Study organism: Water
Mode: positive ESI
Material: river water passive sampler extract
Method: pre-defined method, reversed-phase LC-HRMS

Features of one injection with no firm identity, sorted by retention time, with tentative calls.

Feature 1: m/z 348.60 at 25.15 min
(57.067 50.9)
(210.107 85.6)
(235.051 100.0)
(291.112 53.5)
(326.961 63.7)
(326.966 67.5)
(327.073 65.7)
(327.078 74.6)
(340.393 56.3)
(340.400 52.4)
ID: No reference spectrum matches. Formula: undetermined.

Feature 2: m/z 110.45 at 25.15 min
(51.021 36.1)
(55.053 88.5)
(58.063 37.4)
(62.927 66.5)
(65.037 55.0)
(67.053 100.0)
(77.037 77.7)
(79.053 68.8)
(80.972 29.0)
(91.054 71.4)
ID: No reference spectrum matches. Formula: undetermined.

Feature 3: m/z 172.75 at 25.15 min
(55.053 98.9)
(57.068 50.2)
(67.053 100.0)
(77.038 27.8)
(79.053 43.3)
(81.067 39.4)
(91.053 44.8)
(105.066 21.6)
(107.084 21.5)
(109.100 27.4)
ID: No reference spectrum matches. Formula: undetermined.

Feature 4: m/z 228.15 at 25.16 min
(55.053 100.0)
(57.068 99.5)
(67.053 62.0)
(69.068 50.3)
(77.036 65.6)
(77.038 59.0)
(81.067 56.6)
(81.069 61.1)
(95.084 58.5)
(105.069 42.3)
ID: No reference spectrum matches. Formula: undetermined. Fragments with one fitting formula: 81.069 C6H9+, 77.038 C6H5+.

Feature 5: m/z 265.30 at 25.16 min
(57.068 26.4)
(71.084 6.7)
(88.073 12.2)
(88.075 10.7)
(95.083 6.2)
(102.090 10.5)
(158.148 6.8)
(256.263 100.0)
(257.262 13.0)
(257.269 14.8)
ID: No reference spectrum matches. Formula: undetermined.

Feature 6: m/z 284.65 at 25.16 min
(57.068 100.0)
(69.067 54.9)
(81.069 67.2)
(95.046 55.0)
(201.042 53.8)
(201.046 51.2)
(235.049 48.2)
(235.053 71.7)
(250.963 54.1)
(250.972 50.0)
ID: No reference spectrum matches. Formula: undetermined. Fragments with one fitting formula: 81.069 C6H9+.

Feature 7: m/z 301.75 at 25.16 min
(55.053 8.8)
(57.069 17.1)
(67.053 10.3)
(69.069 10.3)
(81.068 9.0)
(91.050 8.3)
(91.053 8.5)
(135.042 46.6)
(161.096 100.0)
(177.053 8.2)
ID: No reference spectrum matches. Formula: undetermined.

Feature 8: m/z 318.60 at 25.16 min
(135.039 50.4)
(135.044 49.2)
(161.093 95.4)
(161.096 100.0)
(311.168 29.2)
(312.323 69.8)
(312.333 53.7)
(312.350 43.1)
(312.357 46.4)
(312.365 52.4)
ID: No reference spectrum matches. Formula: undetermined.

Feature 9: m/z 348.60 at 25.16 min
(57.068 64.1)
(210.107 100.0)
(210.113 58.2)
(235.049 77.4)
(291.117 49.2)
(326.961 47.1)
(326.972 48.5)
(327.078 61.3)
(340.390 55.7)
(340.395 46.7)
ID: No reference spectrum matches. Formula: undetermined.

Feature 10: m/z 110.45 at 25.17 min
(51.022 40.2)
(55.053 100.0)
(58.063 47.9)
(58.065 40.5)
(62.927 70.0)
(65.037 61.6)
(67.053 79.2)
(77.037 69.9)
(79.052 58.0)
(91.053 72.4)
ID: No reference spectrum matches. Formula: undetermined.

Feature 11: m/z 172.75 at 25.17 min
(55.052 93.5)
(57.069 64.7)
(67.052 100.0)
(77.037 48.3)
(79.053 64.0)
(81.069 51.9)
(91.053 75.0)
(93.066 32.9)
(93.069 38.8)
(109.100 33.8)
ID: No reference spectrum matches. Formula: undetermined.

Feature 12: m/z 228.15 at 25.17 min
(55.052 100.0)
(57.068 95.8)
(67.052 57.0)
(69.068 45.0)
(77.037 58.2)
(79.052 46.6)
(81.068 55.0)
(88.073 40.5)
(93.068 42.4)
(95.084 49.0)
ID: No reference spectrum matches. Formula: undetermined.

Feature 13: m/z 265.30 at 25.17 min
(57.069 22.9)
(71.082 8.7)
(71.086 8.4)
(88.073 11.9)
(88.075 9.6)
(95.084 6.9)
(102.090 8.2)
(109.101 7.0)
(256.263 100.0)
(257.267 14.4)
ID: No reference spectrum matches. Formula: undetermined.

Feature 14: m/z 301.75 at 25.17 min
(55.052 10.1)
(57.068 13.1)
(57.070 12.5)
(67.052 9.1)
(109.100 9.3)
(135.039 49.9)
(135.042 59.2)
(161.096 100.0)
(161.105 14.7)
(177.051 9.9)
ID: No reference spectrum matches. Formula: undetermined.

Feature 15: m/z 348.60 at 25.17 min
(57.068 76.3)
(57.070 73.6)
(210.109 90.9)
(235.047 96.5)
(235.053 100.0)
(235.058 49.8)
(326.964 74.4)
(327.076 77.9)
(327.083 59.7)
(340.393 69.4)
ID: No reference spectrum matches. Formula: undetermined.

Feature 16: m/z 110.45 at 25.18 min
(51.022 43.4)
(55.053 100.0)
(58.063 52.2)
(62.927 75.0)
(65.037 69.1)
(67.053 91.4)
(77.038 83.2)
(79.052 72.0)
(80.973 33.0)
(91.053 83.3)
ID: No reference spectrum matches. Formula: undetermined.

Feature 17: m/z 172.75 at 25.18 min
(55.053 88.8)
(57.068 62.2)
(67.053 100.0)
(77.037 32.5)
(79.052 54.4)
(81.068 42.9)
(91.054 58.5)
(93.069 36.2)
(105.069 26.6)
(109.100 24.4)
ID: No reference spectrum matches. Formula: undetermined.

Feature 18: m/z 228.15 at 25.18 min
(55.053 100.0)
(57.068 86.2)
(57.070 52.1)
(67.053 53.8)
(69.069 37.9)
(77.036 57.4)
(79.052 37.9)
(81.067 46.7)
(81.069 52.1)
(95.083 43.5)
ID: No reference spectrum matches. Formula: undetermined. Fragments with one fitting formula: 81.069 C6H9+.

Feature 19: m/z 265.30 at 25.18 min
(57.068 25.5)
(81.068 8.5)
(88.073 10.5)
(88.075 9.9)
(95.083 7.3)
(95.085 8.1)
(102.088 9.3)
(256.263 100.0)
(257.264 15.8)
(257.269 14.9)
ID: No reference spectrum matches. Formula: undetermined.

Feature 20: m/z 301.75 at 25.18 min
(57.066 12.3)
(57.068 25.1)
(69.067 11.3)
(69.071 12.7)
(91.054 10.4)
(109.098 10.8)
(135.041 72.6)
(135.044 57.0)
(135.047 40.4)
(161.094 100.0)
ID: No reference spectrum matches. Formula: undetermined. Fragments with one fitting formula: 91.054 C7H7+.

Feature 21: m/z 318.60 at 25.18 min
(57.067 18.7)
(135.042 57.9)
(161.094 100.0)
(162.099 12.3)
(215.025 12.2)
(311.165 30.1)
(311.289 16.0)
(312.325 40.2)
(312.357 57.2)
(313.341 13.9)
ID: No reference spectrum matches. Formula: undetermined.

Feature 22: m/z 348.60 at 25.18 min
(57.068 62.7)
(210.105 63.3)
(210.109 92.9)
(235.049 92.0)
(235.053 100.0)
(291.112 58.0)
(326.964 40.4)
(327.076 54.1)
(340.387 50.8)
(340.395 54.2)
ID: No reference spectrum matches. Formula: undetermined.

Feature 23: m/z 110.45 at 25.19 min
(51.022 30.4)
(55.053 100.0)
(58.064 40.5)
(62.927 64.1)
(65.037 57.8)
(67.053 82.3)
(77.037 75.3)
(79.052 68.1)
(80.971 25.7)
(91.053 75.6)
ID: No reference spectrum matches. Formula: undetermined.

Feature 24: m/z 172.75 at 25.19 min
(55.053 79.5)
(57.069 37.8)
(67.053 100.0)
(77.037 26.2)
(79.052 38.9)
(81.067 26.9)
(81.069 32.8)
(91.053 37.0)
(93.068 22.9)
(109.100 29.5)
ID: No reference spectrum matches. Formula: undetermined.

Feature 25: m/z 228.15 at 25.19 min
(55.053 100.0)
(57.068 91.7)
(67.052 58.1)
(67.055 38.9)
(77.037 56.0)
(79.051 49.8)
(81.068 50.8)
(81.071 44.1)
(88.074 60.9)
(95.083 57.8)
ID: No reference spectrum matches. Formula: undetermined.

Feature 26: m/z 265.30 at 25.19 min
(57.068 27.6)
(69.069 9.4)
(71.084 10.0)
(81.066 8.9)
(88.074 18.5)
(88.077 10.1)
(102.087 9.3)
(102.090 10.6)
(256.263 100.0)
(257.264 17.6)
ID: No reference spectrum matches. Formula: undetermined.

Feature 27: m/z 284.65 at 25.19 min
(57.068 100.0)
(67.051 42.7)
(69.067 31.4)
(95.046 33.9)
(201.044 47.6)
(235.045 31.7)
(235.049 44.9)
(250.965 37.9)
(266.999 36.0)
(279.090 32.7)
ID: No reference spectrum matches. Formula: undetermined.

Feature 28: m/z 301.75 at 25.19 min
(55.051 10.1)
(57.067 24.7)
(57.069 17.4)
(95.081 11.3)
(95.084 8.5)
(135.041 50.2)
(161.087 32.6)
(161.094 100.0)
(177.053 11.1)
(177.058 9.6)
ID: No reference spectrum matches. Formula: undetermined.

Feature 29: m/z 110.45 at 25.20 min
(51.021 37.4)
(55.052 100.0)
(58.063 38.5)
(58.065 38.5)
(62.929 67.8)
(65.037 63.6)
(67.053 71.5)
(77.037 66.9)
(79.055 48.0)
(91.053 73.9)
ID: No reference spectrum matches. Formula: undetermined.

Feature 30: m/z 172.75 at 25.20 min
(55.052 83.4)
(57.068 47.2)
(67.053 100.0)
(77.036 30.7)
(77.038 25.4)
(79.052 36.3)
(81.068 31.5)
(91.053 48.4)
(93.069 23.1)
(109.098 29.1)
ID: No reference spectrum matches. Formula: undetermined.
